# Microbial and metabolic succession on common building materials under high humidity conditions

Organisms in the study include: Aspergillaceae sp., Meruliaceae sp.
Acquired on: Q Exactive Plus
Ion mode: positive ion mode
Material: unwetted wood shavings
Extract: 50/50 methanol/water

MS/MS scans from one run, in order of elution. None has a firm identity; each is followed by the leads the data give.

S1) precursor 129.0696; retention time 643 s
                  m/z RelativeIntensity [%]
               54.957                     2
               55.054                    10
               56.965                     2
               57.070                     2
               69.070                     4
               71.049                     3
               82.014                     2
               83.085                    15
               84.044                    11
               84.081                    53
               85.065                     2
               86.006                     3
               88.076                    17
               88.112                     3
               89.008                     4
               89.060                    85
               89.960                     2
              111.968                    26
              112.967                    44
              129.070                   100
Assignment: Unassigned.

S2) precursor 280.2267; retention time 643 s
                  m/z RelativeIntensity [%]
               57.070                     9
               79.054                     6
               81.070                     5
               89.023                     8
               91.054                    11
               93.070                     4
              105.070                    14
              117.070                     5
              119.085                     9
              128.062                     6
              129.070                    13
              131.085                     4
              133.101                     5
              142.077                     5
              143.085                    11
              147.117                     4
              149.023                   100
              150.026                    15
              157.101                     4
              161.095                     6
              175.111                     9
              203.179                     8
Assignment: Best ion formula, uncertain: C17H30NO2+. Some main peaks are unassigned, so the spectrum may be mixed.

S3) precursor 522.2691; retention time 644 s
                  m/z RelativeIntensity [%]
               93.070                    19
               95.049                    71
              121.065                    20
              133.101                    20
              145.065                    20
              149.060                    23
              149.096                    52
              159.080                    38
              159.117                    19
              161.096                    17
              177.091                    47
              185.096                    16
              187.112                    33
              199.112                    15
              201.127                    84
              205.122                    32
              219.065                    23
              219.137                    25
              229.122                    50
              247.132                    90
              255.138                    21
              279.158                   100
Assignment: Fragment formulas: 279.158 C16H23O4+, 247.132 C15H19O3+. Best ion formula, uncertain: C27H40NO9+.

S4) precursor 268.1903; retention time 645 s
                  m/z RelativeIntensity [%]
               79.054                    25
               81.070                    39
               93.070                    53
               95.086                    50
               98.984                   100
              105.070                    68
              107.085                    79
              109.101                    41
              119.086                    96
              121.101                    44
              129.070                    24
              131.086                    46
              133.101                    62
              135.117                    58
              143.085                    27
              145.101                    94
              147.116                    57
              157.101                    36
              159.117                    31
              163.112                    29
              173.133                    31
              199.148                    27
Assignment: Main product ions: 145.101 C11H13+, 119.086 C9H11+. C15H26NO3+; most likely C15H22O3 as [M+NH4]+. No structure assigned.

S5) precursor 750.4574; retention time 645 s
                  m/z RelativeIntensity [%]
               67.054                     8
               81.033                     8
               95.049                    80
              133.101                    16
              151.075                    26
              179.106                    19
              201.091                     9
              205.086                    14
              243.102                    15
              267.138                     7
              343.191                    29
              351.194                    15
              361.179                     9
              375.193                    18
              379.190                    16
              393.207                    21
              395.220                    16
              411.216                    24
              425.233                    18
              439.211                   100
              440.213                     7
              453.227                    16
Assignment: Small ions: 133.101 C10H13+, 95.049 C6H7O+, 81.033 C5H5O+. Ranked ion formulas (unconfirmed): C44H64NO9+ (score 0.32, explains 91%).

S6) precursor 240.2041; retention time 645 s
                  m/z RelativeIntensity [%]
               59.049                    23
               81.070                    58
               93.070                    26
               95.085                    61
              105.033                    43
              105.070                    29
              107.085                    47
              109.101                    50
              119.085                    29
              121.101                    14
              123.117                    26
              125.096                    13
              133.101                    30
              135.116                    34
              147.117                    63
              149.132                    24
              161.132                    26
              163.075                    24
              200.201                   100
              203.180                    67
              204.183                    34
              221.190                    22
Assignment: Neutral losses: 2 H2O to 204.183. C15H27O2+; most likely C15H26O2 as [M+H]+. No structure assigned. The selected precursor is its M+1 isotope peak.

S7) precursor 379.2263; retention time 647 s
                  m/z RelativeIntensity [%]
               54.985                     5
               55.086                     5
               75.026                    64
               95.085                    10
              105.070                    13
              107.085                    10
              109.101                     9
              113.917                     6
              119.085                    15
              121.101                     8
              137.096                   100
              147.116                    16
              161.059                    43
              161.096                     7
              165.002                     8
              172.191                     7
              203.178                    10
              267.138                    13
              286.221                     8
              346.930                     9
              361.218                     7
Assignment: Fragments: 161.059 C10H9O2+, 137.096 C9H13O+. Best ion formula, uncertain: C25H31O3+.
Structure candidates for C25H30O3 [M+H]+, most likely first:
  CC1=CC2C(C)(C)CC(=O)CC2(C)CC1COc1ccc2c(c1)CC(=O)C=C2: 15%
  none of these: 85%

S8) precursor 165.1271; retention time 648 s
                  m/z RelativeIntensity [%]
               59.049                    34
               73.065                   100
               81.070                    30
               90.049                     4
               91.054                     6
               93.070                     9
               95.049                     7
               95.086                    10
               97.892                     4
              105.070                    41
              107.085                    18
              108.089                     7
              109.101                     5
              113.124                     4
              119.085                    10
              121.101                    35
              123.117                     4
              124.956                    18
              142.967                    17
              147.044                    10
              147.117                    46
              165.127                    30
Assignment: Neutral losses: H2O to 147.117. The ion is C11H17O+. A better scan would help confirm this.

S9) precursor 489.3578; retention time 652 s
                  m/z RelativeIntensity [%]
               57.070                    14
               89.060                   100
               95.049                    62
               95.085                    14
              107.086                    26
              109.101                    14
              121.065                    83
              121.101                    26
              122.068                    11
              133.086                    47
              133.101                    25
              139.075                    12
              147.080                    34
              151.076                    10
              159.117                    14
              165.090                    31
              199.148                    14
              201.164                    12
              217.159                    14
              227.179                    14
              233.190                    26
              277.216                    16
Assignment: Assigned ions: 233.190 C16H25O+, 165.090 C10H13O2+, 147.080 C10H11O+, 121.065 C8H9O+, 107.086 C8H11+, 95.049 C6H7O+. Likely Asiatic Acid, CC1CCC2(C(=O)O)CCC3(C)C(=CCC4C5(C)CC(O)C(O)C(C)(CO)C5CCC43C)C2C1C or a close isomer (C30H48O5, [M+H]+).
Structure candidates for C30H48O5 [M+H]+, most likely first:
  Asiatic Acid, CC1CCC2(C(=O)O)CCC3(C)C(=CCC4C5(C)CC(O)C(O)C(C)(CO)C5CCC43C)C2C1C: 44%
  CC1CC2OC3(OC2C(C)(C)O)C1C1(C)CCC24CC25CCC(O)C(C)(C)C5CCC4C1(C)C3O: 6%
  bayogenin, CC1(C)CCC2(C(=O)O)CCC3(C)C(=CCC4C5(C)CC(O)C(O)C(C)(CO)C5CCC43C)C2C1: 5%
  none of these: 45%

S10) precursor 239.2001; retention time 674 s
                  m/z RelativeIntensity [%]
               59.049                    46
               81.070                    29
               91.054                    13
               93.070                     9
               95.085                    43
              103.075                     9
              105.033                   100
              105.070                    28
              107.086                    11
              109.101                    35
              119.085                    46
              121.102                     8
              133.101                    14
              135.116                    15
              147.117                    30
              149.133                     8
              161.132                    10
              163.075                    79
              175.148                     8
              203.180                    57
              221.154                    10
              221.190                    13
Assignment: Neutral losses: H2O to 221.190, 2 H2O to 203.180. C15H27O2+; most likely C15H26O2 as [M+H]+. No structure assigned.

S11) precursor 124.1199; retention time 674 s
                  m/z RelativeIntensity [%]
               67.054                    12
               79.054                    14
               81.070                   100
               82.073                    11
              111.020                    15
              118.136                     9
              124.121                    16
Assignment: The ion is C9H15+. The selected precursor is its M+1 isotope peak.

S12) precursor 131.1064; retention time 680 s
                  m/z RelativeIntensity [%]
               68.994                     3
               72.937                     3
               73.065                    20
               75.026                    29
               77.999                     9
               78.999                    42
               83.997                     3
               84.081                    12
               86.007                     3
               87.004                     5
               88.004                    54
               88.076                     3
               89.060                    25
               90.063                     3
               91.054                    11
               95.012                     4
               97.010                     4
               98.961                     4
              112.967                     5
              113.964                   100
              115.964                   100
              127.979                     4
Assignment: Neutral losses: C3H6 to 89.060. Small ions: 89.060 C4H9O2+, 84.081 C5H10N+, 73.065 C4H9O+. Possible markers: 89.060 (polyethylene glycol unit).

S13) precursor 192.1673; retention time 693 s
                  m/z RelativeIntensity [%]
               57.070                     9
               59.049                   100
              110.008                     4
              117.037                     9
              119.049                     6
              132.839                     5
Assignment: C10H23O3+; most likely C10H22O3 as [M+H]+. No structure assigned. Class: Organooxygen compounds. The selected precursor is its M+1 isotope peak.

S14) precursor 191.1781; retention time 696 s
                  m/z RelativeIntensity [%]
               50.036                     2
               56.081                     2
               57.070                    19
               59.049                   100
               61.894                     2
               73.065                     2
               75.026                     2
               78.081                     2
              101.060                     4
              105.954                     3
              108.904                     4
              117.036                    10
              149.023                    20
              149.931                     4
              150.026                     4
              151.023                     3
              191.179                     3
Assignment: Small ions: 57.070 C4H9+.

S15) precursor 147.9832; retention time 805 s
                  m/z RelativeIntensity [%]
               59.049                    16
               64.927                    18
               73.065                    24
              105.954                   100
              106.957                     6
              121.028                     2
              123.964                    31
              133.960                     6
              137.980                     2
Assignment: Likely inorganic or metal-containing ion.

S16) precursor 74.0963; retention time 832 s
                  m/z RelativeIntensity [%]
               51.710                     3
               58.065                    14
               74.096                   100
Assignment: The ion is C4H12N+. Possibly formed in the source.

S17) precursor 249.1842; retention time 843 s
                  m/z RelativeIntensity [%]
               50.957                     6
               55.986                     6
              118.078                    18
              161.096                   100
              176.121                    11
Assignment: C16H25O2+; most likely C16H24O2 as [M+H]+. No structure assigned. A better scan would help confirm this.

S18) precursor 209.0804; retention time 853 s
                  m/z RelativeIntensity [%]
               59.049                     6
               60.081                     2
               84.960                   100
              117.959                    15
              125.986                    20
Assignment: Best ion formula, uncertain: C11H13O4+. Some main peaks are unassigned, so the spectrum may be mixed.

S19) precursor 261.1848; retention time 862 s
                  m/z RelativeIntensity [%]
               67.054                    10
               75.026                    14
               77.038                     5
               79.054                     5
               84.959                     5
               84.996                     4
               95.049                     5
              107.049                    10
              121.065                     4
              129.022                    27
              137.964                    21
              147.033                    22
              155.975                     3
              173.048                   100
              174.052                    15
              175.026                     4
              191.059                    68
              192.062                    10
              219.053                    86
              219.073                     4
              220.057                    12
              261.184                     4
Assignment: Small ions: 107.049 C7H7O+, 79.054 C6H7+, 67.054 C5H7+.

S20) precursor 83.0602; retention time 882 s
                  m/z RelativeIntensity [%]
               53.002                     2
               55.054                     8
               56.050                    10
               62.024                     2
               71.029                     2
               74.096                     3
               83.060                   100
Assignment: Neutral losses: HCN to 56.050. C4H7N2+; most likely C4H6N2 as [M+H]+. No structure assigned.

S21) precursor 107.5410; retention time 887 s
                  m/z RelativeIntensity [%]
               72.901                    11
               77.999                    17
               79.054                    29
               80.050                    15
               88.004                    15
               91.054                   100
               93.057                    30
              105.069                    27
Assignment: No confident match or formula.
